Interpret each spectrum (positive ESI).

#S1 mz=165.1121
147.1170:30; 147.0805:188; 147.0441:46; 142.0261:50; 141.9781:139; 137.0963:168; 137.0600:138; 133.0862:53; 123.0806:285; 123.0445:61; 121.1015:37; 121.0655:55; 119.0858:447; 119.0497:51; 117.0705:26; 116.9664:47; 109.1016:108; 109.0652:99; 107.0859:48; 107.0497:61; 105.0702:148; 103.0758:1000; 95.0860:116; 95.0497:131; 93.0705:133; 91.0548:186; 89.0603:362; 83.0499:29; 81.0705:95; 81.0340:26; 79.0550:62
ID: [M+H]+ of C7H16O4; a weak lead is Triethylene glycol monomethyl ether, COCCOCCOCCO or something close to it. Elutes at 2.1 min.

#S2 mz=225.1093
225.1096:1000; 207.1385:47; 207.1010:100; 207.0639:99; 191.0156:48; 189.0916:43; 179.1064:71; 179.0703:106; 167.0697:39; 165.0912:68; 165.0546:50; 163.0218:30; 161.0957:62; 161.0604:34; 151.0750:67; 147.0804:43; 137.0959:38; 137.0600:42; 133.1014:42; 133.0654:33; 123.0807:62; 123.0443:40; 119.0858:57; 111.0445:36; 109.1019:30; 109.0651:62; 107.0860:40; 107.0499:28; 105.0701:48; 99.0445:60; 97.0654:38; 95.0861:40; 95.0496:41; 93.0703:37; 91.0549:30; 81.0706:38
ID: Ion formula probably C10H18NaO4+. This spectrum alone may not be enough to confirm it. Elutes at 2.2 min.
Assigned peaks: m/z 225.1096 precursor | m/z 165.0912 C10H13O2+ (H5NaO2 lost) | m/z 151.0750 C9H11O2+ (CH7NaO2 lost) | m/z 147.0804 C10H11O+ (H7NaO3 lost) | m/z 137.0959 C9H13O+ (CH5NaO3 lost) | m/z 137.0600 C8H9O2+ (C2H9NaO2 lost) | m/z 133.0654 C9H9O+ (CH9NaO3 lost) | m/z 123.0443 C7H7O2+ (C3H11NaO2 lost) | m/z 119.0858 C9H11+ (CH7NaO4 lost) | m/z 111.0445 C6H7O2+ (C4H11NaO2 lost) | m/z 109.1019 C8H13+ (C2H5NaO4 lost) | m/z 109.0651 C7H9O+ (C3H9NaO3 lost) | m/z 107.0860 C8H11+ (C2H7NaO4 lost) | m/z 107.0499 C7H7O+ (C3H11NaO3 lost) | m/z 105.0701 C8H9+ (C2H9NaO4 lost) | m/z 99.0445 C5H7O2+ (C5H11NaO2 lost) | m/z 97.0654 C6H9O+ (C4H9NaO3 lost) | m/z 95.0861 C7H11+ (C3H7NaO4 lost) | m/z 95.0496 C6H7O+ (C4H11NaO3 lost) | m/z 93.0703 C7H9+ (C3H9NaO4 lost) | m/z 91.0549 C7H7+ (C3H11NaO4 lost) | m/z 81.0706 C6H9+ (C4H9NaO4 lost)

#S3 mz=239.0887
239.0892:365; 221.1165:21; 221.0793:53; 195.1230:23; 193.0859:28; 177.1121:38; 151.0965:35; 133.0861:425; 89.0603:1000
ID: Ion C10H16NaO5+, likely [M+Na]+ of C10H16O5; structure open. This scan alone may not settle the call. Elutes at 2.2 min.
Assigned peaks: m/z 239.0892 precursor | m/z 221.0793 C10H14NaO4+ (H2O lost) | m/z 89.0603 C4H9O2+ (C6H7NaO3 lost)

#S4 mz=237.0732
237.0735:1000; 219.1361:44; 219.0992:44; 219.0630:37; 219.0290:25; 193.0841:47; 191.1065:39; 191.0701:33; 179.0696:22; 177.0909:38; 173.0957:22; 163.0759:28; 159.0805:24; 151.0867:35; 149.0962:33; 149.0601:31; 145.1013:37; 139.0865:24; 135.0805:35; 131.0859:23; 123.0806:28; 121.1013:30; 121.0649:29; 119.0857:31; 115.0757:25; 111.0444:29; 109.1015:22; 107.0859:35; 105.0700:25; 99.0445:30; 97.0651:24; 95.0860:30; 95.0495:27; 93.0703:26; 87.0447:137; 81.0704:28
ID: Ion C10H14NaO5+, likely [M+Na]+ of C10H14O5; structure open. Elutes at 2.2 min.
Assigned peaks: m/z 237.0735 precursor | m/z 219.0630 C10H12NaO4+ (H2O lost) | m/z 193.0841 C9H14NaO3+ (CO2 lost) | m/z 163.0759 C10H11O2+ (H3NaO3 lost) | m/z 149.0601 C9H9O2+ (CH5NaO3 lost) | m/z 121.0649 C8H9O+ (C2H5NaO4 lost) | m/z 119.0857 C9H11+ (CH3NaO5 lost) | m/z 115.0757 C6H11O2+ (C4H3NaO3 lost) | m/z 111.0444 C6H7O2+ (C4H7NaO3 lost) | m/z 109.1015 C8H13+ (C2HNaO5 lost) | m/z 107.0859 C8H11+ (C2H3NaO5 lost) | m/z 105.0700 C8H9+ (C2H5NaO5 lost) | m/z 99.0445 C5H7O2+ (C5H7NaO3 lost) | m/z 97.0651 C6H9O+ (C4H5NaO4 lost) | m/z 95.0860 C7H11+ (C3H3NaO5 lost) | m/z 95.0495 C6H7O+ (C4H7NaO4 lost) | m/z 93.0703 C7H9+ (C3H5NaO5 lost) | m/z 87.0447 C4H7O2+ (C6H7NaO3 lost) | m/z 81.0704 C6H9+ (C4H5NaO5 lost)

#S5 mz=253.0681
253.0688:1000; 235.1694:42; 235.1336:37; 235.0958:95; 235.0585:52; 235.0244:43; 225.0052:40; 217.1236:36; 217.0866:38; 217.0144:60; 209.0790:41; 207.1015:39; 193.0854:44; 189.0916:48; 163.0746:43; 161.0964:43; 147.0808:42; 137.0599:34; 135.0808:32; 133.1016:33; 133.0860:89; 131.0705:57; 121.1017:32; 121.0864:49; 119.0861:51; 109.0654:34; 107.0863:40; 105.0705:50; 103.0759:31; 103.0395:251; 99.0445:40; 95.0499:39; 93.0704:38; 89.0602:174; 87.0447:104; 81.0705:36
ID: Ion C10H14NaO6+, likely [M+Na]+ of C10H14O6; structure open. Elutes at 2.2 min.
Assigned peaks: m/z 253.0688 precursor | m/z 235.0585 C10H12NaO5+ (H2O lost) | m/z 209.0790 C9H14NaO4+ (CO2 lost) | m/z 137.0599 C8H9O2+ (C2H5NaO4 lost) | m/z 131.0705 C6H11O3+ (C4H3NaO3 lost) | m/z 109.0654 C7H9O+ (C3H5NaO5 lost) | m/z 107.0863 C8H11+ (C2H3NaO6 lost) | m/z 105.0705 C8H9+ (C2H5NaO6 lost) | m/z 103.0759 C5H11O2+ (C5H3NaO4 lost) | m/z 103.0395 C4H7O3+ (C6H7NaO3 lost) | m/z 99.0445 C5H7O2+ (C5H7NaO4 lost) | m/z 95.0499 C6H7O+ (C4H7NaO5 lost) | m/z 93.0704 C7H9+ (C3H5NaO6 lost) | m/z 89.0602 C4H9O2+ (C6H5NaO4 lost) | m/z 87.0447 C4H7O2+ (C6H7NaO4 lost) | m/z 81.0705 C6H9+ (C4H5NaO6 lost)

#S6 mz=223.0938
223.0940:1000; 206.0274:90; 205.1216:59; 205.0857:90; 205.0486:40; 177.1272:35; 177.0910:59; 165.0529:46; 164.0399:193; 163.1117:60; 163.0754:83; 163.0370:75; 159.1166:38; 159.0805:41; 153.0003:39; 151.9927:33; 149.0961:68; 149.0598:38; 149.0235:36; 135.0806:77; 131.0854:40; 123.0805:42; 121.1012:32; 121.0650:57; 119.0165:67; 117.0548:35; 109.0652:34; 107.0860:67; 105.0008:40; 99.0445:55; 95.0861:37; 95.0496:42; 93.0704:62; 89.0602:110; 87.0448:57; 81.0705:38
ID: Ion formula probably C10H16NaO4+. This scan alone may not settle the call. Elutes at 2.2 min.
Assigned peaks: m/z 223.0940 precursor | m/z 165.0529 C7H10NaO3+ (C3H6O lost) | m/z 163.0754 C10H11O2+ (H5NaO2 lost) | m/z 163.0370 C7H8NaO3+ (C3H8O lost) | m/z 149.0961 C10H13O+ (H3NaO3 lost) | m/z 149.0598 C9H9O2+ (CH7NaO2 lost) | m/z 131.0854 C10H11+ (H5NaO4 lost) | m/z 121.0650 C8H9O+ (C2H7NaO3 lost) | m/z 117.0548 C5H9O3+ (C5H7NaO lost) | m/z 109.0652 C7H9O+ (C3H7NaO3 lost) | m/z 107.0860 C8H11+ (C2H5NaO4 lost) | m/z 99.0445 C5H7O2+ (C5H9NaO2 lost) | m/z 95.0861 C7H11+ (C3H5NaO4 lost) | m/z 95.0496 C6H7O+ (C4H9NaO3 lost) | m/z 93.0704 C7H9+ (C3H7NaO4 lost) | m/z 89.0602 C4H9O2+ (C6H7NaO2 lost) | m/z 87.0448 C4H7O2+ (C6H9NaO2 lost) | m/z 81.0705 C6H9+ (C4H7NaO4 lost)

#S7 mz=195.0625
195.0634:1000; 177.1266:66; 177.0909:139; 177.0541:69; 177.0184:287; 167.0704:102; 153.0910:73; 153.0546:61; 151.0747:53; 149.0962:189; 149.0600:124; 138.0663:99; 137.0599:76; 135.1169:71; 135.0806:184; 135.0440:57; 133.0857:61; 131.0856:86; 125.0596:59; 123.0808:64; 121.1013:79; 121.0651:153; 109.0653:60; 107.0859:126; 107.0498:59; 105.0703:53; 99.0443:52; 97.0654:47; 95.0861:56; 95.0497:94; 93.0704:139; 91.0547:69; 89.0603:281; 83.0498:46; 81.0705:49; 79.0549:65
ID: Ion formula probably C8H12NaO4+. This scan alone may not settle the call. Elutes at 2.2 min.
Assigned peaks: m/z 195.0634 precursor | m/z 153.0546 C8H9O3+ (H3NaO lost) | m/z 137.0599 C8H9O2+ (H3NaO2 lost) | m/z 135.0440 C8H7O2+ (H5NaO2 lost) | m/z 125.0596 C7H9O2+ (CH3NaO2 lost) | m/z 121.0651 C8H9O+ (H3NaO3 lost) | m/z 109.0653 C7H9O+ (CH3NaO3 lost) | m/z 107.0498 C7H7O+ (CH5NaO3 lost) | m/z 99.0443 C5H7O2+ (C3H5NaO2 lost) | m/z 97.0654 C6H9O+ (C2H3NaO3 lost) | m/z 95.0497 C6H7O+ (C2H5NaO3 lost) | m/z 93.0704 C7H9+ (CH3NaO4 lost) | m/z 91.0547 C7H7+ (CH5NaO4 lost) | m/z 89.0603 C4H9O2+ (C4H3NaO2 lost) | m/z 83.0498 C5H7O+ (C3H5NaO3 lost) | m/z 81.0705 C6H9+ (C2H3NaO4 lost) | m/z 79.0549 C6H7+ (C2H5NaO4 lost)

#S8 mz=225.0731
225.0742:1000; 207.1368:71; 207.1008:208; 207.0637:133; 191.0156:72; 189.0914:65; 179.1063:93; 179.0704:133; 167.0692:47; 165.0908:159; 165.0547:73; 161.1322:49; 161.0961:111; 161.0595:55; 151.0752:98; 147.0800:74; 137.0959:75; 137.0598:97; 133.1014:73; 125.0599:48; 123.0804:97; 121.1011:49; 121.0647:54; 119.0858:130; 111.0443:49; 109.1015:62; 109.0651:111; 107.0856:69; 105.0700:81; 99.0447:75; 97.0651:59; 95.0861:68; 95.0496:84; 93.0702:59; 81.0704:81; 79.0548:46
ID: Ion formula probably C9H14NaO5+. Elutes at 2.2 min.
Assigned peaks: m/z 225.0742 precursor | m/z 207.0637 C9H12NaO4+ (H2O lost) | m/z 165.0547 C9H9O3+ (H5NaO2 lost) | m/z 151.0752 C9H11O2+ (H3NaO3 lost) | m/z 137.0598 C8H9O2+ (CH5NaO3 lost) | m/z 125.0599 C7H9O2+ (C2H5NaO3 lost) | m/z 121.0647 C8H9O+ (CH5NaO4 lost) | m/z 111.0443 C6H7O2+ (C3H7NaO3 lost) | m/z 109.0651 C7H9O+ (C2H5NaO4 lost) | m/z 107.0856 C8H11+ (CH3NaO5 lost) | m/z 105.0700 C8H9+ (CH5NaO5 lost) | m/z 99.0447 C5H7O2+ (C4H7NaO3 lost) | m/z 97.0651 C6H9O+ (C3H5NaO4 lost) | m/z 95.0861 C7H11+ (C2H3NaO5 lost) | m/z 95.0496 C6H7O+ (C3H7NaO4 lost) | m/z 93.0702 C7H9+ (C2H5NaO5 lost) | m/z 81.0704 C6H9+ (C3H5NaO5 lost) | m/z 79.0548 C6H7+ (C3H7NaO5 lost)

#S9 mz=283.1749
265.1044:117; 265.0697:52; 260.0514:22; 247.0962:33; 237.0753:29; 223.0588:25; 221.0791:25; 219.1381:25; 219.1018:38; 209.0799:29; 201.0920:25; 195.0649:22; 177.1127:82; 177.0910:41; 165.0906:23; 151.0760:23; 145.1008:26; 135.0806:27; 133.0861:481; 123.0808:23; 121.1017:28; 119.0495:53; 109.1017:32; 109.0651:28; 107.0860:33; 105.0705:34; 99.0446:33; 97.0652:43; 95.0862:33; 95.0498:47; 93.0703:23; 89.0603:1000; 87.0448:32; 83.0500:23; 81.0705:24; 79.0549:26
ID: [M+H]+ of C12H26O7, probably Hexaethylene glycol, OCCOCCOCCOCCOCCOCCO. Elutes at 2.2 min.
Assigned peaks: m/z 177.1127 C8H17O4+ (piece *CCOCCOCCOCCO) | m/z 119.0495 C8H7O+ (C4H20O6 lost) | m/z 97.0652 C6H9O+ (C6H18O6 lost) | m/z 95.0498 C6H7O+ (C6H20O6 lost) | m/z 89.0603 C4H9O2+ (piece *CCOCCO)
Possible structures for C12H26O7 [M+H]+ (probability): Hexaethylene glycol, OCCOCCOCCOCCOCCOCCO (0.79) | something else (0.21)

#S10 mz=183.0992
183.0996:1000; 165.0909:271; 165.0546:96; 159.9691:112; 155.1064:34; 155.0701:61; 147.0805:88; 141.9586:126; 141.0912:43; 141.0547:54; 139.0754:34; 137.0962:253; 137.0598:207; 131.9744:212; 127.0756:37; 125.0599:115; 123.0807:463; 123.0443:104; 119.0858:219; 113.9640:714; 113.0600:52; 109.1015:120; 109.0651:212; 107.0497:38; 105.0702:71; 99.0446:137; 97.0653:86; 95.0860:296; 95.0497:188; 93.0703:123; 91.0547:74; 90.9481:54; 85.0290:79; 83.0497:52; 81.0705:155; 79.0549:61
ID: Composition C6H11N6O+; not identified further. Some main peaks are unassigned, so the spectrum may be mixed. Elutes at 2.2 min.

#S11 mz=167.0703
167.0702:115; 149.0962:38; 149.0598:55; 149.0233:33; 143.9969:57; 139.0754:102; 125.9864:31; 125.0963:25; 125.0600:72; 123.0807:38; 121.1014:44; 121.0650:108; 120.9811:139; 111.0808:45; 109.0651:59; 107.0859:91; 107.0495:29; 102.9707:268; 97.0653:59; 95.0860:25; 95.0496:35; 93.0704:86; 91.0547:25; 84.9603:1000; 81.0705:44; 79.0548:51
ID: Ion C9H11O3+, likely [M+H]+ of C9H10O3; structure open. Some main peaks are unassigned, so the spectrum may be mixed. Elutes at 2.2 min.

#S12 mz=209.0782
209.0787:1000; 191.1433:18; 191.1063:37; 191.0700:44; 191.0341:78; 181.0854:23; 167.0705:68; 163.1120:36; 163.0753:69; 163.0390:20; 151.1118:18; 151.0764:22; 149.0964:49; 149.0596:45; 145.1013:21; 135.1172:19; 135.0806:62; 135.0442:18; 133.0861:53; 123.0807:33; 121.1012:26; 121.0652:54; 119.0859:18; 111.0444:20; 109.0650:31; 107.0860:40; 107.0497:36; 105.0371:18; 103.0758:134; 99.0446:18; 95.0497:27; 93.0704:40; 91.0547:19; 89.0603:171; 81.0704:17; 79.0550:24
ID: Ion C9H14NaO4+, likely [M+Na]+ of C9H14O4; structure open. This scan alone may not settle the call. Elutes at 2.2 min.
Assigned peaks: m/z 209.0787 precursor | m/z 167.0705 C9H11O3+ (H3NaO lost) | m/z 151.0764 C9H11O2+ (H3NaO2 lost) | m/z 149.0596 C9H9O2+ (H5NaO2 lost) | m/z 135.0442 C8H7O2+ (CH7NaO2 lost) | m/z 121.0652 C8H9O+ (CH5NaO3 lost) | m/z 111.0444 C6H7O2+ (C3H7NaO2 lost) | m/z 109.0650 C7H9O+ (C2H5NaO3 lost) | m/z 107.0860 C8H11+ (CH3NaO4 lost) | m/z 107.0497 C7H7O+ (C2H7NaO3 lost) | m/z 103.0758 C5H11O2+ (C4H3NaO2 lost) | m/z 99.0446 C5H7O2+ (C4H7NaO2 lost) | m/z 95.0497 C6H7O+ (C3H7NaO3 lost) | m/z 93.0704 C7H9+ (C2H5NaO4 lost) | m/z 91.0547 C7H7+ (C2H7NaO4 lost) | m/z 89.0603 C4H9O2+ (C5H5NaO2 lost) | m/z 81.0704 C6H9+ (C3H5NaO4 lost) | m/z 79.0550 C6H7+ (C3H7NaO4 lost)

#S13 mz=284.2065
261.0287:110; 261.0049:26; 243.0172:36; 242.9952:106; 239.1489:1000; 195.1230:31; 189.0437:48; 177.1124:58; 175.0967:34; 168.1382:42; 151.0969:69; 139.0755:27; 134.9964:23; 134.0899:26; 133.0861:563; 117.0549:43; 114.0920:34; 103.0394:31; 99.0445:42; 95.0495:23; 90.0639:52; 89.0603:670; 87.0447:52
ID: Tentatively 3,6,9,12,15-Pentaoxaheptadecan-1-ol, CCOCCOCCOCCOCCOCCO (C12H26O6, [M+NH4]+). Likely class: Organooxygen compounds. Elutes at 2.3 min.
Assigned peaks: m/z 239.1489 C10H23O6+ (C2H7N lost) | m/z 168.1382 C10H18NO+ (C2H12O5 lost) | m/z 151.0969 C6H15O4+ (C6H15NO2 lost) | m/z 117.0549 C5H9O3+ (C7H21NO3 lost) | m/z 99.0445 C5H7O2+ (C7H23NO4 lost) | m/z 89.0603 C4H9O2+ (C8H21NO4 lost) | m/z 87.0447 C4H7O2+ (C8H23NO4 lost)
Possible structures for C12H26O6 [M+NH4]+ (probability): 3,6,9,12,15-Pentaoxaheptadecan-1-ol, CCOCCOCCOCCOCCOCCO (0.53) | something else (0.47)

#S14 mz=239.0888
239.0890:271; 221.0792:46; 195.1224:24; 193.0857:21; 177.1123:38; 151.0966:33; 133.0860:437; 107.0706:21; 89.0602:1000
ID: Ion C10H16NaO5+, likely [M+Na]+ of C10H16O5; structure open. This scan alone may not settle the call. Elutes at 2.3 min.
Assigned peaks: m/z 239.0890 precursor | m/z 221.0792 C10H14NaO4+ (H2O lost) | m/z 89.0602 C4H9O2+ (C6H7NaO3 lost)

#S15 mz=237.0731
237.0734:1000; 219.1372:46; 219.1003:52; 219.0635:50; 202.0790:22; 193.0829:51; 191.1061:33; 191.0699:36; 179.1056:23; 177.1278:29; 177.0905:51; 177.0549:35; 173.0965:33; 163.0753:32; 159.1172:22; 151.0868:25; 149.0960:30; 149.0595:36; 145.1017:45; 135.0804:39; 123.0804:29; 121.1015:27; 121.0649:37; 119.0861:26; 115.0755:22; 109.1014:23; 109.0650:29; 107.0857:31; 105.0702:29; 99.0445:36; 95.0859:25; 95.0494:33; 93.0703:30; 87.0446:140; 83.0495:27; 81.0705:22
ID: Ion C10H14NaO5+, likely [M+Na]+ of C10H14O5; structure open. Elutes at 2.3 min.
Assigned peaks: m/z 237.0734 precursor | m/z 219.0635 C10H12NaO4+ (H2O lost) | m/z 177.0549 C10H9O3+ (H5NaO2 lost) | m/z 163.0753 C10H11O2+ (H3NaO3 lost) | m/z 149.0595 C9H9O2+ (CH5NaO3 lost) | m/z 121.0649 C8H9O+ (C2H5NaO4 lost) | m/z 119.0861 C9H11+ (CH3NaO5 lost) | m/z 115.0755 C6H11O2+ (C4H3NaO3 lost) | m/z 109.1014 C8H13+ (C2HNaO5 lost) | m/z 109.0650 C7H9O+ (C3H5NaO4 lost) | m/z 107.0857 C8H11+ (C2H3NaO5 lost) | m/z 105.0702 C8H9+ (C2H5NaO5 lost) | m/z 99.0445 C5H7O2+ (C5H7NaO3 lost) | m/z 95.0859 C7H11+ (C3H3NaO5 lost) | m/z 95.0494 C6H7O+ (C4H7NaO4 lost) | m/z 93.0703 C7H9+ (C3H5NaO5 lost) | m/z 87.0446 C4H7O2+ (C6H7NaO3 lost) | m/z 83.0495 C5H7O+ (C5H7NaO4 lost) | m/z 81.0705 C6H9+ (C4H5NaO5 lost)

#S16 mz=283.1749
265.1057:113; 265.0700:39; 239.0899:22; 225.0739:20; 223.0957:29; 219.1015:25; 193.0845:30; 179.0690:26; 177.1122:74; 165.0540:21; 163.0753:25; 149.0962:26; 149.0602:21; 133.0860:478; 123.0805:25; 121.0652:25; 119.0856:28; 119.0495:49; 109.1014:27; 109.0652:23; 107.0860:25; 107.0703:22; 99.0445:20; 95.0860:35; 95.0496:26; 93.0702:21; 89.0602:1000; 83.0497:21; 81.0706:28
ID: [M+H]+ of C12H26O7, probably Hexaethylene glycol, OCCOCCOCCOCCOCCOCCO. Likely class: Organooxygen compounds. Elutes at 2.3 min.
Assigned peaks: m/z 177.1122 C8H17O4+ (piece *CCOCCOCCOCCO) | m/z 119.0495 C8H7O+ (C4H20O6 lost) | m/z 89.0602 C4H9O2+ (piece *CCOCCO)
Possible structures for C12H26O7 [M+H]+ (probability): Hexaethylene glycol, OCCOCCOCCOCCOCCOCCO (0.79) | something else (0.21)

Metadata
Species named by the depositors: Lingulodinium
MS platform: Q Exactive
Study design: Environmental metabolomics of seawater dissolved organic matter and sea spray aerosol collected during a spring dinoflagellate red tide at a coastal pier. Samples were taken on successive days to follow changes over the bloom.
Setting: coastal pier, red tide bloom
Method: positive mode
Material: sea spray aerosol (PPL extracted)
Study: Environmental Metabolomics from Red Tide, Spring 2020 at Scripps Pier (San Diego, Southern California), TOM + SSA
